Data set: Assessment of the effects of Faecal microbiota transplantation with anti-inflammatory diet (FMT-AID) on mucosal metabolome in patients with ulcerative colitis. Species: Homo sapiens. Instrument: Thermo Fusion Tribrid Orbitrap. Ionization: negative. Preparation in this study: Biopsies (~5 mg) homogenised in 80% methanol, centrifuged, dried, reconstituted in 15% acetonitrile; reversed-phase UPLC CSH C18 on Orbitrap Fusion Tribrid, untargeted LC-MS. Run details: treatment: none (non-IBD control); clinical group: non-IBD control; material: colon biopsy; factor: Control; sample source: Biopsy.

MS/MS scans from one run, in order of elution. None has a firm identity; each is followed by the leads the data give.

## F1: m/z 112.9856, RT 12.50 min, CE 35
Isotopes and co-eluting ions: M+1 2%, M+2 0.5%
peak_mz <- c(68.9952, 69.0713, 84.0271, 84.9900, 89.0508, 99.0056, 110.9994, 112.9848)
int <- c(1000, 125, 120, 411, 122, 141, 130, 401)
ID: Ion C2F3O2-, likely [M-H]- of C2HF3O2; structure open. This scan alone may not settle the call.
Possible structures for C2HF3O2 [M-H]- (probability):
Trifluoroacetic acid, O=C(O)C(F)(F)F (38%)
2,2-difluoro-2-hydroxyacetyl fluoride, O=C(F)C(O)(F)F (16%)
none of these (46%)
Peak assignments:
112.9848 = C2F3O2- precursor
84.9900 = CF3O- (CO lost)
68.9952 = CF3- (CO2 lost)

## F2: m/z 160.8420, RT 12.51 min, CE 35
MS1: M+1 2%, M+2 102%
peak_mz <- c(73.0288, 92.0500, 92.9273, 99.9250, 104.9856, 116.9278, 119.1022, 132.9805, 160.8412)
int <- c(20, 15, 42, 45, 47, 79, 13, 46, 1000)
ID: Likely inorganic or metal-containing ion.

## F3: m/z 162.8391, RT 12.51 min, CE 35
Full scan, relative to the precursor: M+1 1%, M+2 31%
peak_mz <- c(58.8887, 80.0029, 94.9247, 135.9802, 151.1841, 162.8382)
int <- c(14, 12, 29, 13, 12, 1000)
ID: Likely inorganic or metal-containing ion.
